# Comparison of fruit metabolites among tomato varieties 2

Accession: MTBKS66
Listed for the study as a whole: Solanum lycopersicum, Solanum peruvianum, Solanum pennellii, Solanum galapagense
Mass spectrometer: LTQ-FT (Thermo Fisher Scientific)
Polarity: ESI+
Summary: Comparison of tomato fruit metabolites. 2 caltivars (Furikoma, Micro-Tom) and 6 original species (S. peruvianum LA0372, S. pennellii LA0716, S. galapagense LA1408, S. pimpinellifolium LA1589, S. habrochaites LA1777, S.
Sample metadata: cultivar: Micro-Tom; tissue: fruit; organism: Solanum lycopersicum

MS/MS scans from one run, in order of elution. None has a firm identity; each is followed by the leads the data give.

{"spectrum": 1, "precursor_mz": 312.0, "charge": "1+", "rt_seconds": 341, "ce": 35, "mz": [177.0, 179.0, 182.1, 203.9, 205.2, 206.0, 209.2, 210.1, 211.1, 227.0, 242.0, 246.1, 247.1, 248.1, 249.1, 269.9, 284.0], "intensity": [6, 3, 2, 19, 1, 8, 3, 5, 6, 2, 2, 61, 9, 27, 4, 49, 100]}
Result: Reads as inorganic or metal-containing ion. This scan alone may not settle the call. Confidence 0.78.

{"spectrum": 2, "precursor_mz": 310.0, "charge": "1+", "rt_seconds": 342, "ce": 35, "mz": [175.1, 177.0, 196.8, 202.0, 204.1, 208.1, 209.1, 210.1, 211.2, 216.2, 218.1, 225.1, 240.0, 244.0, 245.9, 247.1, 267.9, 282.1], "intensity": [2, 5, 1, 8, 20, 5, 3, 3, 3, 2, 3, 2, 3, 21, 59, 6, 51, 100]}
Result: Reads as inorganic or metal-containing ion. This scan alone may not settle the call. Confidence 0.78.

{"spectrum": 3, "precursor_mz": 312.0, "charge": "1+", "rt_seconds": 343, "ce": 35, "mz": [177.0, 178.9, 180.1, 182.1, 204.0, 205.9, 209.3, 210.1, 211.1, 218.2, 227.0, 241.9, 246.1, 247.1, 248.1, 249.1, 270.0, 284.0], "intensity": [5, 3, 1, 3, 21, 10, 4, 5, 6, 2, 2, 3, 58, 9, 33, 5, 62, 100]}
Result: Reads as inorganic or metal-containing ion. This scan alone may not settle the call. Confidence 0.78.

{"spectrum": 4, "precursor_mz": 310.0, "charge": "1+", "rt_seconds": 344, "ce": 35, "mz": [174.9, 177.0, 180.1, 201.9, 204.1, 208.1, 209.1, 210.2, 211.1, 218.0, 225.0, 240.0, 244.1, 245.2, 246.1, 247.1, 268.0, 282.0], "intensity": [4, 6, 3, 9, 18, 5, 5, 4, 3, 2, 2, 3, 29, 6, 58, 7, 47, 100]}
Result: Reads as inorganic or metal-containing ion. This scan alone may not settle the call. Confidence 0.78.

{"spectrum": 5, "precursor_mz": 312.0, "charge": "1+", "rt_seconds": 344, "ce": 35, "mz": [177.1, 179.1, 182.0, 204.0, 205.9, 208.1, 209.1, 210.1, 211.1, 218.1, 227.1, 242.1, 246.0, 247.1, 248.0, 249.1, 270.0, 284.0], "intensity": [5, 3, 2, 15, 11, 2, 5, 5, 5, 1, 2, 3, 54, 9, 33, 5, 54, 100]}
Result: Reads as inorganic or metal-containing ion. This scan alone may not settle the call. Confidence 0.78.

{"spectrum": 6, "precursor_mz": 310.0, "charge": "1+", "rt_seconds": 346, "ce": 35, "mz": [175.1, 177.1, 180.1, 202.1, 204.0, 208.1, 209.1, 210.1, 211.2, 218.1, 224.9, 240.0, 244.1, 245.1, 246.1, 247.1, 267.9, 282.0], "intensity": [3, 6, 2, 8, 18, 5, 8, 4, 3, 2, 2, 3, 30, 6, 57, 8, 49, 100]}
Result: Reads as inorganic or metal-containing ion. This scan alone may not settle the call. Confidence 0.78.

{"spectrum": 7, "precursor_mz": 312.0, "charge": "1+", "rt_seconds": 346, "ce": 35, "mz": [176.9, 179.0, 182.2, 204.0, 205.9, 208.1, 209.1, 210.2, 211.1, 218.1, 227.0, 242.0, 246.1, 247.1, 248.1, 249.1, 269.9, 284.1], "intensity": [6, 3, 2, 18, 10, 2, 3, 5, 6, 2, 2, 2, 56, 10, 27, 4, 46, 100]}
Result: Reads as inorganic or metal-containing ion. This scan alone may not settle the call. Confidence 0.78.

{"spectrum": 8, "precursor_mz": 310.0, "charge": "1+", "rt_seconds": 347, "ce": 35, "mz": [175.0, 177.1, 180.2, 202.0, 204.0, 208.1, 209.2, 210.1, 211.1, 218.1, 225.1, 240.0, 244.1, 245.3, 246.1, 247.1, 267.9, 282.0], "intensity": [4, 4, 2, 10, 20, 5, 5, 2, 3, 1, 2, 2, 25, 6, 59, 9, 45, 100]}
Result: Reads as inorganic or metal-containing ion. This scan alone may not settle the call. Confidence 0.78.

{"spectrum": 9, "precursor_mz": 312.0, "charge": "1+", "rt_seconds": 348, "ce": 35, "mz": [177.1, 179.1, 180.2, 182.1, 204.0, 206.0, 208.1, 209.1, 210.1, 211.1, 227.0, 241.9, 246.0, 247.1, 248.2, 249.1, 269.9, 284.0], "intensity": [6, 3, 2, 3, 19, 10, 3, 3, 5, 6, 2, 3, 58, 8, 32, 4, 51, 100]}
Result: Reads as inorganic or metal-containing ion. This scan alone may not settle the call. Confidence 0.78.

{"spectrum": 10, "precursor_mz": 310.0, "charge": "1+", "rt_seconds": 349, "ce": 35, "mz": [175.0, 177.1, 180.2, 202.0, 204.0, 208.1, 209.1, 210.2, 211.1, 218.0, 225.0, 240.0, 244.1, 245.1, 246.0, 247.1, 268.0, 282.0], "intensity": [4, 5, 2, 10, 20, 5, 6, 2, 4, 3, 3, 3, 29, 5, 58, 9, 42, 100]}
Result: Reads as inorganic or metal-containing ion. This scan alone may not settle the call. Confidence 0.78.

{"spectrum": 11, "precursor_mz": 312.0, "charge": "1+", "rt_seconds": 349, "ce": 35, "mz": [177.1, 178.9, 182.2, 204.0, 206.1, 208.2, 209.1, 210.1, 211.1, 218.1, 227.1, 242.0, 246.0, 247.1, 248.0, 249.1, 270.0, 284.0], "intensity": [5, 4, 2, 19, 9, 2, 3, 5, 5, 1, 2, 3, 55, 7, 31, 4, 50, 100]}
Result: Reads as inorganic or metal-containing ion. This scan alone may not settle the call. Confidence 0.78.

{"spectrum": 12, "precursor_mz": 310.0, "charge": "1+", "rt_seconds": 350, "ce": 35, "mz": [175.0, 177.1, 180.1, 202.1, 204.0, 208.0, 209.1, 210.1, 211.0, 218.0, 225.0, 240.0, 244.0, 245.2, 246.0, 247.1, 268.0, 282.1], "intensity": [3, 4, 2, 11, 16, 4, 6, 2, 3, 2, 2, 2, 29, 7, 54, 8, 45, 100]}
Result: Reads as inorganic or metal-containing ion. This scan alone may not settle the call. Confidence 0.78.

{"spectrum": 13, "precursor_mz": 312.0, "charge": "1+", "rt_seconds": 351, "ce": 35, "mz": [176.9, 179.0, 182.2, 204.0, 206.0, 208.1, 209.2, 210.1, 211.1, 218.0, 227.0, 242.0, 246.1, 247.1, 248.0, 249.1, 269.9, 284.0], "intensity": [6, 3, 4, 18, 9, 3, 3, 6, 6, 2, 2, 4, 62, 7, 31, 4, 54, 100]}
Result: Reads as inorganic or metal-containing ion. This scan alone may not settle the call. Confidence 0.78.

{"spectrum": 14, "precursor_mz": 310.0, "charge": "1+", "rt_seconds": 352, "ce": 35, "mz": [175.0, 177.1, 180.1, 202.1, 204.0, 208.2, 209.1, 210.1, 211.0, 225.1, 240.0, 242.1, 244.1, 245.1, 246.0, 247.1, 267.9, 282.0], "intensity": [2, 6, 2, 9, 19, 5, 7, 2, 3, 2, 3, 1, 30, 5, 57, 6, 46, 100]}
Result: Reads as inorganic or metal-containing ion. This scan alone may not settle the call. Confidence 0.78.

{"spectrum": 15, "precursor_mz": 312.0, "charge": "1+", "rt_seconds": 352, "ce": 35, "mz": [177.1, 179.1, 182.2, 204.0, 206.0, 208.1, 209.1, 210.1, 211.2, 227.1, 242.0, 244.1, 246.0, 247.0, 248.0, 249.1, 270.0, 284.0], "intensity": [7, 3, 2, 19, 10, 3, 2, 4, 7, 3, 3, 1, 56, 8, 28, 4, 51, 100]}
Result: Reads as inorganic or metal-containing ion. This scan alone may not settle the call. Confidence 0.78.
